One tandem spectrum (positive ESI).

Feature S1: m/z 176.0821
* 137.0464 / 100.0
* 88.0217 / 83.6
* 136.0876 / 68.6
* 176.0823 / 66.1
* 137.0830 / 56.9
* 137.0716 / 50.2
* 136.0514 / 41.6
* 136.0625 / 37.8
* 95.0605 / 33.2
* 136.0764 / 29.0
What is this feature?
Best ion formula, uncertain: C9H10N3O+. This spectrum alone may not be enough to confirm it. (p = 0.76). Retention time: 6.1 min.
Annotated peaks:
- 95.0605: C5H7N2+ loss of C4H3NO
- 136.0514: C6H6N3O+ loss of C3H4
- 136.0625: C7H8N2O+•
- 136.0764: C8H10NO+ loss of CN2
- 137.0716: C7H9N2O+ loss of C2HN
- 176.0823: C9H10N3O+ precursor

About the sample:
Mass spectrometer: Q-Exactive
Run type: blank
Project: assorted dataset
Tags: hypoxia atherosclerosis sleep apnea
